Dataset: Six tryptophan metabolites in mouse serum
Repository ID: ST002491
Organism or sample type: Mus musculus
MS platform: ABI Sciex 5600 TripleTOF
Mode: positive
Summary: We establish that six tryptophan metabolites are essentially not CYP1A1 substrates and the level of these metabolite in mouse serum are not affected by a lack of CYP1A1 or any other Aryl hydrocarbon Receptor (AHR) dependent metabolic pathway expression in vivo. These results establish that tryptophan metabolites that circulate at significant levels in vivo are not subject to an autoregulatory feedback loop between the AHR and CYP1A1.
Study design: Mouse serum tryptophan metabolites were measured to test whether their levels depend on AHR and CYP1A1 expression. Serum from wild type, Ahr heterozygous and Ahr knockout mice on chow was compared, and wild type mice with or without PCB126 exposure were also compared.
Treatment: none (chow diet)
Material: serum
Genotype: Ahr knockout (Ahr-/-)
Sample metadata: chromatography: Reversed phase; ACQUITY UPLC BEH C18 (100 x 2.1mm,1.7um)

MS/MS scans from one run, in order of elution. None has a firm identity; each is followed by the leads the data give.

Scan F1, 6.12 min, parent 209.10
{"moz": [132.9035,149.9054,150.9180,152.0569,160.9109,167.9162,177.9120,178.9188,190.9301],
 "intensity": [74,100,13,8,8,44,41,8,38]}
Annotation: Reads as inorganic or metal-containing ion. Confidence 0.80.

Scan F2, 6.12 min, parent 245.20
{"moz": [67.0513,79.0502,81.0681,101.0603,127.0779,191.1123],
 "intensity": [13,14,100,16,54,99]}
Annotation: Reads as inorganic or metal-containing ion. A better scan would help confirm this. Confidence 0.78.

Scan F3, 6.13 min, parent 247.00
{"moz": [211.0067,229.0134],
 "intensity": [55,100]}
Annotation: Reads as inorganic or metal-containing ion. A better scan would help confirm this. Confidence 0.78.

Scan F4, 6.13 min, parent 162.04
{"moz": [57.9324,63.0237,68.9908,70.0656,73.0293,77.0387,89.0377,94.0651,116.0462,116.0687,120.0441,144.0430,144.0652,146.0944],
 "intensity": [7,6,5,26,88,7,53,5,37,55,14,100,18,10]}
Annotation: No confident formula. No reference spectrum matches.

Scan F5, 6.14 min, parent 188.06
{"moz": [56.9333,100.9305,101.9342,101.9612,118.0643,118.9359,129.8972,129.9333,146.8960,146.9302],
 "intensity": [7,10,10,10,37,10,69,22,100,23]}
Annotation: Reads as inorganic or metal-containing ion. A better scan would help confirm this. Confidence 0.78.

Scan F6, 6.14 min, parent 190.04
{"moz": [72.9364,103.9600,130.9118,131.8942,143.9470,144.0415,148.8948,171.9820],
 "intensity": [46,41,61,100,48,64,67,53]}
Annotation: Reads as inorganic or metal-containing ion. A better scan would help confirm this. Confidence 0.78.

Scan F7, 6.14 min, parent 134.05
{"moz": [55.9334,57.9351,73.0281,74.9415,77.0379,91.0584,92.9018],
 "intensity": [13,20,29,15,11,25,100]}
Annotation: Reads as inorganic or metal-containing ion. A better scan would help confirm this. Confidence 0.78.

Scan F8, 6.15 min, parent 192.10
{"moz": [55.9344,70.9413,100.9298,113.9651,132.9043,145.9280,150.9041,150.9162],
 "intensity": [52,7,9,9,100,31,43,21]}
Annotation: Reads as inorganic or metal-containing ion. Confidence 0.80.

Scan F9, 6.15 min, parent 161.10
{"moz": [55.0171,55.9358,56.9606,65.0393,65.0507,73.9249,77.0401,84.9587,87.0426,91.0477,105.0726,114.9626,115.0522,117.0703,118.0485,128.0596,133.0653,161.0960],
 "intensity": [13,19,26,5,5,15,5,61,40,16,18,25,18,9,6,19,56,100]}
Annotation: Reads as inorganic or metal-containing ion. A better scan would help confirm this. Confidence 0.78.

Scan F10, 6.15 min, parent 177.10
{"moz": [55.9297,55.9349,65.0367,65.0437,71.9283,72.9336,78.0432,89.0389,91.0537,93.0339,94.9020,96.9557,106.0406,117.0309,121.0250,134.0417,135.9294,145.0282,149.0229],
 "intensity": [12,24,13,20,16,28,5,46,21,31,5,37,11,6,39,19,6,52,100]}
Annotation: Reads as inorganic or metal-containing ion. A better scan would help confirm this. Confidence 0.78.

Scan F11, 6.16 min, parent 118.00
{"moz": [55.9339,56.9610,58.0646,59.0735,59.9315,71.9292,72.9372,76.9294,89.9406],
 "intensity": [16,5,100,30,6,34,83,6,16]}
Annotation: Reads as inorganic or metal-containing ion. Confidence 0.80.

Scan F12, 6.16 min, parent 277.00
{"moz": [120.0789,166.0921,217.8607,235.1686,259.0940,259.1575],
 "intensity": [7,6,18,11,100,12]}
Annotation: Reads as inorganic or metal-containing ion. A better scan would help confirm this. Confidence 0.78. The spectrum may be mixed.

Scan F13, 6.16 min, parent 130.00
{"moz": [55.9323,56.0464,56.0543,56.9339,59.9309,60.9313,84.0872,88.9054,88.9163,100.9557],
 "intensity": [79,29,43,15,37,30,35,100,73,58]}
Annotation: Reads as inorganic or metal-containing ion. A better scan would help confirm this. Confidence 0.78.

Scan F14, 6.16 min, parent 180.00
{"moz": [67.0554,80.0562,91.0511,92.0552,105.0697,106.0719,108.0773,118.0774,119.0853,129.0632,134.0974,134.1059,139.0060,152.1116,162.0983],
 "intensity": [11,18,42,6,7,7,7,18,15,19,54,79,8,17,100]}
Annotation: Reads as inorganic or metal-containing ion. A better scan would help confirm this. Confidence 0.78.

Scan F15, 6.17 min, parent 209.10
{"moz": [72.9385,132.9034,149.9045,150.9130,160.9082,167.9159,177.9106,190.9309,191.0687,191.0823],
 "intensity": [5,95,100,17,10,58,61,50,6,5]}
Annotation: Reads as inorganic or metal-containing ion. Confidence 0.80.
